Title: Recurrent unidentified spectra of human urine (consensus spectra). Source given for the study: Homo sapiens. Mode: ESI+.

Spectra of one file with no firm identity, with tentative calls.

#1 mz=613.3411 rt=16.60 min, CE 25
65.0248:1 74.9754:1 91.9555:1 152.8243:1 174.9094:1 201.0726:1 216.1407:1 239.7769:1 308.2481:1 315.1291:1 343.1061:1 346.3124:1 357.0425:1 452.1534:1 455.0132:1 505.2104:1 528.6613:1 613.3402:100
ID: The ion is C26H54NaO14+. Another ion of the same compound would help confirm this.

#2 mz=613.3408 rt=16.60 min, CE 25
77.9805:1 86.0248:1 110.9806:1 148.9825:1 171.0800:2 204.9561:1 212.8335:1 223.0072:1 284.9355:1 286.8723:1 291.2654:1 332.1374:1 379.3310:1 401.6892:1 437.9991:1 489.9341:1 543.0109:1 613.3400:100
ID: Tentative composition C26H54NaO14+. Another ion of the same compound would help confirm this.

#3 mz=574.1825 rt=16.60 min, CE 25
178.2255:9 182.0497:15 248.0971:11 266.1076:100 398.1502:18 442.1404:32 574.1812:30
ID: Precursor loses C5H8O4 to 442.1404, C6H8O6 to 398.1502. Ion C22H32N5O11S+, likely [M+H]+ of C22H31N5O11S; structure open. Likely class: Purine nucleosides. Confidence 0.89.

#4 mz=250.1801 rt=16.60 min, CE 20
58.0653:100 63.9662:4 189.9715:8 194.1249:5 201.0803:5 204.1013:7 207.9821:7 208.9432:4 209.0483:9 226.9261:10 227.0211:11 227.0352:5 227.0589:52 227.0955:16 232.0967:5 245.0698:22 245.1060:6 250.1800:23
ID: Tentative composition C15H24NO2+.

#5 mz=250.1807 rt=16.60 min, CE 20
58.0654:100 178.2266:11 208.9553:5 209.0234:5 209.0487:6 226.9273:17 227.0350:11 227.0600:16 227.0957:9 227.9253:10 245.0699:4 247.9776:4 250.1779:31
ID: [M+H]+ of C15H23NO2; best candidate, uncertain: N,O-Desmethyltramadol, CN(C)CC1CCCCC1(O)c1cccc(O)c1. Confidence 0.68.
Candidates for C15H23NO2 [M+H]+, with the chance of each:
- N,O-Desmethyltramadol, CN(C)CC1CCCCC1(O)c1cccc(O)c1 (0.68)
- something else (0.32)

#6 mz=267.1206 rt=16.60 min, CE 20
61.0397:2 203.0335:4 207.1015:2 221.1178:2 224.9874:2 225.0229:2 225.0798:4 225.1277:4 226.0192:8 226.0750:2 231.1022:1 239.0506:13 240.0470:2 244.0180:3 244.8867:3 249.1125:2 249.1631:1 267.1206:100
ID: Tentative composition C12H20NaO5+. The call may need more than this one scan.

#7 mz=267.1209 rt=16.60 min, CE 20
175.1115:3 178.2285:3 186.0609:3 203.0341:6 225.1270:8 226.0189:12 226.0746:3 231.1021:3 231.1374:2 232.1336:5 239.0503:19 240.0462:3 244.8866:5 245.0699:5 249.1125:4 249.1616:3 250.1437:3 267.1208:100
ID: Tentative composition C12H20NaO5+. The call may need more than this one scan.

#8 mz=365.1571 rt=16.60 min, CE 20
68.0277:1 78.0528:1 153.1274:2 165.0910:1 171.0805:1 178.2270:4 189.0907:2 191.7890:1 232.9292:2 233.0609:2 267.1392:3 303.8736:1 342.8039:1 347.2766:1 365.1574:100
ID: Tentative composition C14H30KO8+. Another ion of the same compound would help confirm this.

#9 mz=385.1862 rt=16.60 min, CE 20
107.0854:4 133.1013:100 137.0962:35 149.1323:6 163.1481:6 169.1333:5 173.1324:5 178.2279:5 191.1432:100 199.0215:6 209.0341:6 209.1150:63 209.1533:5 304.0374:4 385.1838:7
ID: Ion C19H29O8+, likely [M+H]+ of C19H28O8; structure open. Likely class: Fatty Acyls. Confidence 0.88.
Candidates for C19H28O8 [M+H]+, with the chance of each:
- CC1=CC(=O)CC(C)(C)C1C=CC(C)OC1OC(C(=O)O)C(O)C(O)C1O (in silico) (0.13)
- something else (0.87)

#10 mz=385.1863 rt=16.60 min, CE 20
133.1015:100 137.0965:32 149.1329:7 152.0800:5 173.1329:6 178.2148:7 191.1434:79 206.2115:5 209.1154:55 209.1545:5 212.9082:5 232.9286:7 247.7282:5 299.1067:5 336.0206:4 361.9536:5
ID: Ion C19H29O8+, likely [M+H]+ of C19H28O8; structure open. Another ion of the same compound would help confirm this. Confidence 0.88.

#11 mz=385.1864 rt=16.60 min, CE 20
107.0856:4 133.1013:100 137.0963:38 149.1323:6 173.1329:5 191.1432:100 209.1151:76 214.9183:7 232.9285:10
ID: Ion C19H29O8+, likely [M+H]+ of C19H28O8; structure open. Confidence 0.88.
Candidates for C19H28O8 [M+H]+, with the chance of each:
- CC1=CC(=O)CC(C)(C)C1C=CC(C)OC1OC(C(=O)O)C(O)C(O)C1O (in silico) (0.13)
- something else (0.87)

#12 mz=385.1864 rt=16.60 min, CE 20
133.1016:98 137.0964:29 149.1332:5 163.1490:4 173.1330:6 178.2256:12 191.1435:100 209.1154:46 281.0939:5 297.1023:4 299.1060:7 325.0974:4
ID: Ion C19H29O8+, likely [M+H]+ of C19H28O8; structure open. Likely class: Fatty Acyls. Confidence 0.88.
Candidates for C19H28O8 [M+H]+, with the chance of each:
- CC1=CC(=O)CC(C)(C)C1C=CC(C)OC1OC(C(=O)O)C(O)C(O)C1O (in silico) (0.13)
- something else (0.87)

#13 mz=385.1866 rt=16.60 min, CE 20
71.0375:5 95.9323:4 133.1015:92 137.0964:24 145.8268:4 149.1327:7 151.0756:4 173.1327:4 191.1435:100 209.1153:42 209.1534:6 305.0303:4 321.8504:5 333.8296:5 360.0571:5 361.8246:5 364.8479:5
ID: Ion C19H29O8+, likely [M+H]+ of C19H28O8; structure open. Likely class: Fatty Acyls. Confidence 0.88.
Candidates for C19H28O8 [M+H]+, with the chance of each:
- CC1=CC(=O)CC(C)(C)C1C=CC(C)OC1OC(C(=O)O)C(O)C(O)C1O (in silico) (0.13)
- something else (0.87)

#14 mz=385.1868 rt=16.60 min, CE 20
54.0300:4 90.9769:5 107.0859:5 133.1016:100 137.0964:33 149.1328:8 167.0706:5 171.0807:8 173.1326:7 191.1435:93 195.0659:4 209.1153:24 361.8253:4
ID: Ion C19H29O8+, likely [M+H]+ of C19H28O8; structure open. Likely class: Fatty Acyls. Confidence 0.88.
Candidates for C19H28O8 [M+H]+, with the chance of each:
- CC1=CC(=O)CC(C)(C)C1C=CC(C)OC1OC(C(=O)O)C(O)C(O)C1O (in silico) (0.13)
- something else (0.87)

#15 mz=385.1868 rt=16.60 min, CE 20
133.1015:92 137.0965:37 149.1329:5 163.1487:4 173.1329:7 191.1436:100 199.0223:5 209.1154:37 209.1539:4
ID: Ion C19H29O8+, likely [M+H]+ of C19H28O8; structure open. Likely class: Fatty Acyls. Confidence 0.89.
Candidates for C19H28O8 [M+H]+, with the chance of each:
- CC1=CC(=O)CC(C)(C)C1C=CC(C)OC1OC(C(=O)O)C(O)C(O)C1O (in silico) (0.13)
- something else (0.87)

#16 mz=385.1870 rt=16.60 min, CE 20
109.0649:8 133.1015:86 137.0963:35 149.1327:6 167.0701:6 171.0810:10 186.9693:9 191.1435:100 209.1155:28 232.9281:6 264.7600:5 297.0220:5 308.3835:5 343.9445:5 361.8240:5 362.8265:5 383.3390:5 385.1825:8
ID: Ion C19H29O8+, likely [M+H]+ of C19H28O8; structure open. Likely class: Fatty Acyls. Confidence 0.88.
Candidates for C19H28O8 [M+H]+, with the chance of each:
- CC1=CC(=O)CC(C)(C)C1C=CC(C)OC1OC(C(=O)O)C(O)C(O)C1O (in silico) (0.13)
- something else (0.87)

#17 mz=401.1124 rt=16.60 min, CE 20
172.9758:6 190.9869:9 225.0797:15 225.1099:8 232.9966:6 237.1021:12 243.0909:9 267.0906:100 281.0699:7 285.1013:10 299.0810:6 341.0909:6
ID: Likely calcium adduct ion: CaC16H25O9+. This scan alone may not settle the call. Confidence 0.73.

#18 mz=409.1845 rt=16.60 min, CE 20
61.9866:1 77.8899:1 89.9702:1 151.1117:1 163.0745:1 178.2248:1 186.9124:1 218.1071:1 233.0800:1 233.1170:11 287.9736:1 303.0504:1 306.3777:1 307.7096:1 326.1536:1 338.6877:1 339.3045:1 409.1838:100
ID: Tentative composition C16H34KO9+. Another ion of the same compound would help confirm this.

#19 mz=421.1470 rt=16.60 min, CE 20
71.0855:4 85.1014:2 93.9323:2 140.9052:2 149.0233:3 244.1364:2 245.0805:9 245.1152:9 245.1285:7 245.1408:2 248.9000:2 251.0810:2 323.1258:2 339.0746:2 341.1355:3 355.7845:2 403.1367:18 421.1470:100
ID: Precursor loses H2O to 403.1367, C6H8O6 to 245.1152. Tentative composition C19H26NaO9+. Confidence 0.57.

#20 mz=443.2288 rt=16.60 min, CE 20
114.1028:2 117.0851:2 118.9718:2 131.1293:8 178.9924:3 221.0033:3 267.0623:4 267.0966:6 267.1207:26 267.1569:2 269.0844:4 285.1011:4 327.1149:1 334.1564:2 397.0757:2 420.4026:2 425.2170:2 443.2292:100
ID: The ion is C23H31N4O5+. This scan alone may not settle the call.

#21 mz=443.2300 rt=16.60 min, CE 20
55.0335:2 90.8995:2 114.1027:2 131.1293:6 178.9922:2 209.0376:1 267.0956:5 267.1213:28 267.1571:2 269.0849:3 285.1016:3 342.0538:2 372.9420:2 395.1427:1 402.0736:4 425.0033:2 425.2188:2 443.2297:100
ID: Ion C23H31N4O5+, likely [M+H]+ of C23H30N4O5; structure open. This scan alone may not settle the call. Confidence 0.91.

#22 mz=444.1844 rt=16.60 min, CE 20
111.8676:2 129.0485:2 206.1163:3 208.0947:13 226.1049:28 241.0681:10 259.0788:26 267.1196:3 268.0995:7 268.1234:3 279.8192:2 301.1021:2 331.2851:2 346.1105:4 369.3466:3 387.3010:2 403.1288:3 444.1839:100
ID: Tentative composition C18H31NNaO10+. Confidence 0.62.

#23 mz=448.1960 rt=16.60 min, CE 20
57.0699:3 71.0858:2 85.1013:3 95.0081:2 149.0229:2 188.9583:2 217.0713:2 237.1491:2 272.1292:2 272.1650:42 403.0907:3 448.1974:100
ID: Precursor loses C6H8O6 to 272.1650. Tentative composition C21H31NNaO8+. Another ion of the same compound would help confirm this. Confidence 0.66.

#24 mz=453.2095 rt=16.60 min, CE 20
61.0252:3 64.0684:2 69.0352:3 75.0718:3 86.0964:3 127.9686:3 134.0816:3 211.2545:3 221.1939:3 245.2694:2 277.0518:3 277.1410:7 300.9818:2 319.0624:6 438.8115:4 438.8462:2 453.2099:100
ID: Small ions: 134.0816 C5H12NO3+, 86.0964 C5H12N+. Often a marker: 86.0964 (leucine or isoleucine immonium); isomers are possible. No confident formula. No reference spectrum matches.

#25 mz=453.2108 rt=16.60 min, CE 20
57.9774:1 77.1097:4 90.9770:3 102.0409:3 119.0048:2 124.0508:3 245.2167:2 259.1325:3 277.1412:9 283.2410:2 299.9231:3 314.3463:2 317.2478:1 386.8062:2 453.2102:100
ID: Tentative composition C18H38KO10+. Another ion of the same compound would help confirm this.
